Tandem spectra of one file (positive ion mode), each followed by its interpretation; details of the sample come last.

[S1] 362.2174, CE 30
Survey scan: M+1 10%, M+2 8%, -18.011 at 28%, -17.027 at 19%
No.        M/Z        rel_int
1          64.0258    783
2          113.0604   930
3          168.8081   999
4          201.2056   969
The ion is C17H32NO7+. This scan alone may not settle the call. Elutes at 791 s.

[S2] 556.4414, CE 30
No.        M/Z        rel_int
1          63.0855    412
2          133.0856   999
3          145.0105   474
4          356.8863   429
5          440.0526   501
[M+NH4]+ of C28H58O9; a weak lead is Octaethylene glycol monododecyl ether, CCCCCCCCCCCCOCCOCCOCCOCCOCCOCCOCCOCCO or something close to it. Some main peaks are unassigned, so the spectrum may be mixed. Elutes at 788 s.

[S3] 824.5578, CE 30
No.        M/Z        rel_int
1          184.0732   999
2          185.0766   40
[M+K]+ of C44H84NO8P; a weak lead is PE-NMe(16:0/22:2(13Z,16Z)), CCCCCC=CCC=CCCCCCCCCCCCC(=O)OC(COC(=O)CCCCCCCCCCCCCCC)COP(=O)(O)OCCNC or something close to it. This ion alone may not settle the call. (p = 0.51) The spectrum may be mixed. Elutes at 788 s.

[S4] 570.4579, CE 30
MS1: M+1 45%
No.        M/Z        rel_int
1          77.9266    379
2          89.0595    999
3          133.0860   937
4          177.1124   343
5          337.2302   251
Ion C29H64NO9+, likely [M+NH4]+ of C29H60O9; structure open. This scan alone may not settle the call. (p = 0.79). Elutes at 794 s.
Chance of each structure for C29H60O9 [M+NH4]+: CCCCCCCCCCCCCOCCOCCOCCOCCOCCOCCOCCOCCO: 0.23; CC(C)CCCCCCCCCCOCCOCCOCCOCCOCCOCCOCCOCCO: 0.03; other: 0.74
Fragment ions: 89.0595 C4H9O2+; 133.0860 C6H13O3+; 177.1124 C8H17O4+

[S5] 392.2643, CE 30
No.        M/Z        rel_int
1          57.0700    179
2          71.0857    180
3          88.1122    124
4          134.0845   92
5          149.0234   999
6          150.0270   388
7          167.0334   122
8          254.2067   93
Ion formula probably C19H38NO7+. The call may need more than this one scan. (p = 0.72) The spectrum may be mixed. Elutes at 790 s.
Fragment ions: 57.0700 C4H9+; 71.0857 C5H11+; 149.0234 C8H5O3+; 167.0334 C8H7O4+

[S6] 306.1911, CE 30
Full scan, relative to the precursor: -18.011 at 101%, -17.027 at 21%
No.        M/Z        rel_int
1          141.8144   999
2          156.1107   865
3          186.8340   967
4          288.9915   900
The ion is C14H28NO6+. This ion alone may not settle the call. Some main peaks are unassigned, so the spectrum may be mixed. Elutes at 791 s.

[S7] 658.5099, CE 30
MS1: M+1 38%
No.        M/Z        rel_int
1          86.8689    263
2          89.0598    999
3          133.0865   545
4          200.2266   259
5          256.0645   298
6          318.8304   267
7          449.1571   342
Ion C33H72NO11+, likely [M+NH4]+ of C33H68O11; structure open. (p = 0.74). Elutes at 792 s.
Chance of each structure for C33H68O11 [M+NH4]+: C13-Alcohol-10-ethoxylate, CCCCCCCCCCCCCOCCOCCOCCOCCOCCOCCOCCOCCOCCOCCO: 0.20; CCCCCCCOCCOCCOCCOCCOCCOCCOCCOCCOCCOCCOCCCCCC: 0.03; other: 0.77
Fragment ions: 89.0598 C4H9O2+; 133.0865 C6H13O3+

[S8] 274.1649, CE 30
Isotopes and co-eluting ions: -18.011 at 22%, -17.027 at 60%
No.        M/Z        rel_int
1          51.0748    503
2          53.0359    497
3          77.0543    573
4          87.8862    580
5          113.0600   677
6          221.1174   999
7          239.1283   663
Ion C13H24NO5+, likely [M+NH4]+ of C13H20O5; structure open. This scan alone may not settle the call. (p = 0.91). Elutes at 794 s.
Fragment ions: 113.0600 C6H9O2+; 221.1174 C13H17O3+ loss of 2 H2O + NH3; 239.1283 C13H19O4+ loss of H2O + NH3

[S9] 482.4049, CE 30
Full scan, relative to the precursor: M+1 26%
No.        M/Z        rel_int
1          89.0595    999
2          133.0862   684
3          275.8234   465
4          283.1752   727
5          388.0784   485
Ion C25H56NO7+, likely [M+NH4]+ of C25H52O7; structure open. This scan alone may not settle the call. (p = 0.92). Elutes at 792 s.
Chance of each structure for C25H52O7 [M+NH4]+: CCCCCCCCCCCCCOCCOCCOCCOCCOCCOCCO: 0.30; CCCCCCCCCCCC(C)OCCOCCOCCOCCOCCOCCO (in silico): 0.04; CC(C)CCCCCCCCCCOCCOCCOCCOCCOCCOCCO: 0.03; other: 0.63
Fragment ions: 283.1752 C12H27O7+

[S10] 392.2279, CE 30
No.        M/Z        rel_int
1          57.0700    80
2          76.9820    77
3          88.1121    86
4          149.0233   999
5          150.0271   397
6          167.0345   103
Ion formula probably C18H34NO8+. The call may need more than this one scan. (p = 0.73) The spectrum may be mixed. Elutes at 793 s.
Fragment ions: 57.0700 C4H9+; 149.0233 C8H5O3+; 167.0345 C8H7O4+

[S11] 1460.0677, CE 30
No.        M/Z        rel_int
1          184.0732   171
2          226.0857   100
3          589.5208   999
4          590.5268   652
Ion formula probably C80H153N2O16P2+. This ion alone may not settle the call. Some main peaks are unassigned, so the spectrum may be mixed. Elutes at 792 s.

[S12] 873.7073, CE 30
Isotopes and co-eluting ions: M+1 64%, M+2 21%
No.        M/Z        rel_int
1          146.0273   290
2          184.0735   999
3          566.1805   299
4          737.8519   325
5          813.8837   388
Ion formula probably C49H98N2O8P+. Elutes at 788 s.
Fragment ions: 184.0735 C5H15NO4P+

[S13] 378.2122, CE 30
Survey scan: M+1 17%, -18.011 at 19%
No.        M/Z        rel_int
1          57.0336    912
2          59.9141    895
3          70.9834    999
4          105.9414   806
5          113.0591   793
The ion is C17H32NO8+. This scan alone may not settle the call. Some main peaks are unassigned, so the spectrum may be mixed. Elutes at 793 s.

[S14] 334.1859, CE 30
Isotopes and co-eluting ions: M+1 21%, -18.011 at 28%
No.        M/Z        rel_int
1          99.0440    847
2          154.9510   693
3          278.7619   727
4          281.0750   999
Ion formula probably C15H28NO7+. This scan alone may not settle the call. Some main peaks are unassigned, so the spectrum may be mixed. Elutes at 791 s.

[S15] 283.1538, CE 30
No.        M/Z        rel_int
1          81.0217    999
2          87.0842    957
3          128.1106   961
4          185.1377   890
Ion formula probably C15H23O5+. This ion alone may not settle the call. Some main peaks are unassigned, so the spectrum may be mixed. The spectrum may be mixed. Elutes at 791 s.

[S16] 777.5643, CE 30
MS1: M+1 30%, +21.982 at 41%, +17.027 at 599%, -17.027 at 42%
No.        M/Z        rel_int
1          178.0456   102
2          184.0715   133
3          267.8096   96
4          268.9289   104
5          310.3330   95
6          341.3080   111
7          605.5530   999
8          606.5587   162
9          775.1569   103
Ion formula probably C42H82O10P+. Elutes at 794 s.

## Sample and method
Source: Caenorhabditis elegans
Instrument: Thermo Orbitrap ID-X Tribrid
This injection: material: whole worms (day 1 adults); medium: NGM plates with OP50, 51 mM NaCl; time: day 1 adult; genotype: osm-8(dr170) ptr-23(dr180) double mutant; method: positive mode lipidomics, C18; chromatography: Reversed phase; Thermo Accucore Vanquish C18+ UHPLC (100 x 2.1mm, 1.5um)
Dataset: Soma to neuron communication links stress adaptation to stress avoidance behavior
